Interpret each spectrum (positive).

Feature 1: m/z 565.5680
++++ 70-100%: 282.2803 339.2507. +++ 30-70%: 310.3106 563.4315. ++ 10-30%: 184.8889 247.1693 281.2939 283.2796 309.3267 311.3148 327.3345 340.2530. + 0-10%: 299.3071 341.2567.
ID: The ion is C36H73N2O2+. Eluted at 9.1 min.

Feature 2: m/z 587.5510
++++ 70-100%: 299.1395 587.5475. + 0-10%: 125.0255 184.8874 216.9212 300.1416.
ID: Ion formula probably C36H72N2NaO2+. This ion alone may not settle the call. Eluted at 9.5 min.

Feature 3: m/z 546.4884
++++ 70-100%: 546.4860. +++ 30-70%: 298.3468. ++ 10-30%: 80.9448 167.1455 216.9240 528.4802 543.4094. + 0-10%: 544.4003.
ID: Ion formula probably C35H64NO3+. This scan alone may not settle the call. Eluted at 9.5 min.

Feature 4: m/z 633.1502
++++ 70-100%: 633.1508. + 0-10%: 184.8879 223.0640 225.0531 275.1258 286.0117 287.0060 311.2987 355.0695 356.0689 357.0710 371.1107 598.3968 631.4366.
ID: Reads as siloxane background ion. This scan alone may not settle the call. Eluted at 9.6 min.

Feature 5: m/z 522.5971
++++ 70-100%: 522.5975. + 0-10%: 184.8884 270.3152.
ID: The ion is C36H76N+. This scan alone may not settle the call. Eluted at 9.6 min.

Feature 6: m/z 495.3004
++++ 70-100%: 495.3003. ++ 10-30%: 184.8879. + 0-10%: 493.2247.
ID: Ion formula probably C33H39N2O2+. This scan alone may not settle the call. Eluted at 9.8 min.

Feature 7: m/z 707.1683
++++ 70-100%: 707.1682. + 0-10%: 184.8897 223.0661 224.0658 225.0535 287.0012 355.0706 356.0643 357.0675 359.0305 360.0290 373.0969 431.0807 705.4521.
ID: Reads as siloxane background ion. This scan alone may not settle the call. Eluted at 10.1 min.

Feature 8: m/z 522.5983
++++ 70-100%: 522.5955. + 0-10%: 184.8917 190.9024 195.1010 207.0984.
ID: Ion formula probably C36H76N+. Eluted at 10.3 min.

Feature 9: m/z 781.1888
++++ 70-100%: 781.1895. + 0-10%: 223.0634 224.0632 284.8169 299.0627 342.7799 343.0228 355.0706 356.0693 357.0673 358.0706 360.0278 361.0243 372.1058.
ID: Reads as siloxane background ion. Eluted at 10.6 min.

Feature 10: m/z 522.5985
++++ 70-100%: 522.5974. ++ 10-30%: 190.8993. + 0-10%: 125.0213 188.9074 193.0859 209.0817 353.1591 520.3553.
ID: Ion formula probably C36H76N+. Eluted at 10.8 min.

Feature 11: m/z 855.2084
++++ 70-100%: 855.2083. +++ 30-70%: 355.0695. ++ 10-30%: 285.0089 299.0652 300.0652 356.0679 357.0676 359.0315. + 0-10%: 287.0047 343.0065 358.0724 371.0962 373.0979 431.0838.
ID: Reads as siloxane background ion. Eluted at 11.0 min.

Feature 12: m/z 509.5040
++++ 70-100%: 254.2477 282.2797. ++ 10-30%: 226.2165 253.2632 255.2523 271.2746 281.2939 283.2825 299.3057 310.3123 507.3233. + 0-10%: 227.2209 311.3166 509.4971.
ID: The ion is C32H65N2O2+. This scan alone may not settle the call. Eluted at 11.2 min.

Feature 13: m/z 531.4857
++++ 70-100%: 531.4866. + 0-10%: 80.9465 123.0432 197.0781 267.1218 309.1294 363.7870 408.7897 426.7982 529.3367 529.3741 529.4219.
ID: The ion is C32H64N2NaO2+. This ion alone may not settle the call. Eluted at 11.2 min.

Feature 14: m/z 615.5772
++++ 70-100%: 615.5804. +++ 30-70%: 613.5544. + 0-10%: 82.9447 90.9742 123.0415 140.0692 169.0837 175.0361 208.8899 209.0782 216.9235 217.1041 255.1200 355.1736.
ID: The ion is C38H76N2NaO2+. This ion alone may not settle the call. Eluted at 11.8 min.

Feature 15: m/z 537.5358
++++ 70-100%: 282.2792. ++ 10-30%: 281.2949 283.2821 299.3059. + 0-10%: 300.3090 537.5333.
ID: [M+H]+ of C34H68N2O2; a weak lead is N-[2-(hexadecanoylamino)ethyl]hexadecanamide, CCCCCCCCCCCCCCCC(=O)NCCNC(=O)CCCCCCCCCCCCCCC or something close to it. Eluted at 12.0 min.
Fragment ions: 281.2949: C18H37N2+; 282.2792: C18H36NO+; 537.5333: precursor
Candidates for C34H68N2O2 [M+H]+, with the chance of each: 0.68 N-[2-(hexadecanoylamino)ethyl]hexadecanamide, CCCCCCCCCCCCCCCC(=O)NCCNC(=O)CCCCCCCCCCCCCCC; 0.32 none of these

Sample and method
Organism: Homo sapiens
MS platform: maXis
Preparation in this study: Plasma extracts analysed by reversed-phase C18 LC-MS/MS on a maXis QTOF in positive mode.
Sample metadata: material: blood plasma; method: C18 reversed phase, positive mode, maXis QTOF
Data set: ONR - Human-Plasma - QTOF
Keywords: human, plasma
